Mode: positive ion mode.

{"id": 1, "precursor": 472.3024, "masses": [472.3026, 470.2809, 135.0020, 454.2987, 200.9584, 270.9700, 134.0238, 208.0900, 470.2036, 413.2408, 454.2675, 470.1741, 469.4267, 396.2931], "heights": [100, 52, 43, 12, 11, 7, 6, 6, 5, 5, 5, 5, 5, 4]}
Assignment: Composition C26H43NNaO5+; not identified further. A better scan would help confirm this. Retention time: 10.4 min.

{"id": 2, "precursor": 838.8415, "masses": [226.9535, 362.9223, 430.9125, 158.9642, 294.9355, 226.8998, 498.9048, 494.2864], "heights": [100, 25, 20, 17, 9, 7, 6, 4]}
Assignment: Likely salt cluster ion: C12H8O20F6Na11+. Retention time: 10.7 min.

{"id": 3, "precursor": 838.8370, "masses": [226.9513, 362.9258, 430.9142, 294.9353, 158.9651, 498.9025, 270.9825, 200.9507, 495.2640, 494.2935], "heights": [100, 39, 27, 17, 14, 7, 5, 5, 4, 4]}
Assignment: Likely salt cluster ion: C12H8O20F6Na11+. Retention time: 10.5 min.

{"id": 4, "precursor": 808.5829, "masses": [146.9807, 625.5188, 808.5765, 749.5173, 226.9478, 750.5050, 604.5333, 135.0016, 603.5324, 200.9509, 603.5131, 626.5067, 627.5275, 750.4601], "heights": [100, 60, 36, 33, 20, 19, 16, 16, 16, 15, 14, 14, 14, 11], "ann": ["C2H5NaO4P+", "", "precursor", "C41H75NaO8P+ (C3H9N lost)", "", "C40H74NNaO8P+ (C4H10 lost)", "", "", "", "", "", "", "", ""]}
Assignment: Tentatively the lipid PC 36:2 (C44H84NO8P, [M+Na]+). Retention time: 10.3 min.

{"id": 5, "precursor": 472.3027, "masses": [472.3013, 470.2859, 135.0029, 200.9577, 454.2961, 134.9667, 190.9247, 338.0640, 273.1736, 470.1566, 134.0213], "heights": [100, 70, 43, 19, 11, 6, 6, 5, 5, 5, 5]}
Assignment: Ion formula probably C26H43NNaO5+. A better scan would help confirm this. Retention time: 10.6 min.

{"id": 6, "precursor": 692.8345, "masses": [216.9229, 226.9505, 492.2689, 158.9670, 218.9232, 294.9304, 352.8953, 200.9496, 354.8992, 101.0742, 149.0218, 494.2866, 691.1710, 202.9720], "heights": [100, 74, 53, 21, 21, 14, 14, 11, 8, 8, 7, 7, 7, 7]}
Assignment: Reads as inorganic or metal-containing ion. Retention time: 10.5 min.

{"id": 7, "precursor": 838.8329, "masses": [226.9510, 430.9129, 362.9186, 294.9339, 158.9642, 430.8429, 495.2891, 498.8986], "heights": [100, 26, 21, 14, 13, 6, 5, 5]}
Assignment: Likely salt cluster ion: C9H8O17F12P2Na7+. Retention time: 10.4 min.

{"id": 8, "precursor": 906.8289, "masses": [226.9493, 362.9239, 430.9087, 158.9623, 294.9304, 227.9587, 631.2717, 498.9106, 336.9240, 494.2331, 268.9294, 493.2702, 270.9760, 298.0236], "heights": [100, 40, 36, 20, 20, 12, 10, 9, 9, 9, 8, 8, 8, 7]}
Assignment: Likely salt cluster ion: C13H13O26Na14+. A better scan would help confirm this. Retention time: 10.4 min.

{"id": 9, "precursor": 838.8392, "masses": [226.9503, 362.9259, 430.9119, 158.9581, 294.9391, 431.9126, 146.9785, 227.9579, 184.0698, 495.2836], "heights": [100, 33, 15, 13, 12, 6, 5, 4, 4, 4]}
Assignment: Likely salt cluster ion: C12H8O20F6Na11+. Retention time: 10.6 min.

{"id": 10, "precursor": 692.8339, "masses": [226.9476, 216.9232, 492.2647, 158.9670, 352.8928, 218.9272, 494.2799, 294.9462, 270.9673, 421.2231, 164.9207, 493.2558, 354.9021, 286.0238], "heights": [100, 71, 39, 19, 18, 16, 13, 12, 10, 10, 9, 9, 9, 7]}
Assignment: Reads as inorganic or metal-containing ion. A better scan would help confirm this. Retention time: 10.5 min.

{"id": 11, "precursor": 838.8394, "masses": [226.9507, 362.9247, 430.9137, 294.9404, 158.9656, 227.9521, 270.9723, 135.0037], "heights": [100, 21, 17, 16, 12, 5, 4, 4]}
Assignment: Likely salt cluster ion: C12H8O20F6Na11+. Retention time: 10.4 min.

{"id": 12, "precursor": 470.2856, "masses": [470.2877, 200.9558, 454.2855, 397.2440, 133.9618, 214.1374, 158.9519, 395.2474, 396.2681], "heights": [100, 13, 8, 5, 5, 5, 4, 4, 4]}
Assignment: Ion formula probably C26H41NNaO5+. Another ion of the same compound would help confirm this. Retention time: 10.7 min.

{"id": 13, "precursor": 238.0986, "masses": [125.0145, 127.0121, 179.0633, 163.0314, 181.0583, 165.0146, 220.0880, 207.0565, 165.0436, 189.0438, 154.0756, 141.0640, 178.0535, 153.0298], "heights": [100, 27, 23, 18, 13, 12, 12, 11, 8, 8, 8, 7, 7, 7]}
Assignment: Losses from the precursor: H2O to 220.0880, CH5N to 207.0565. Retention time: 10.5 min.

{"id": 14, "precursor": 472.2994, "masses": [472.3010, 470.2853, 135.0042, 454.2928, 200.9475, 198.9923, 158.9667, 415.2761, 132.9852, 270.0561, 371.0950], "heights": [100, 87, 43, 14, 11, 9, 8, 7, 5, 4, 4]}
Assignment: Ion formula probably C26H43NNaO5+. A better scan would help confirm this. Retention time: 10.6 min.

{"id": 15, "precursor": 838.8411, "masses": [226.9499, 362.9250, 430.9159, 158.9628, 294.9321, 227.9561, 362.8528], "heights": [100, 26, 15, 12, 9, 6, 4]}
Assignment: Likely salt cluster ion: C12H8O20F6Na11+. Retention time: 10.6 min.

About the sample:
Source given for the study: animalia
Acquired on: maXis
Preparation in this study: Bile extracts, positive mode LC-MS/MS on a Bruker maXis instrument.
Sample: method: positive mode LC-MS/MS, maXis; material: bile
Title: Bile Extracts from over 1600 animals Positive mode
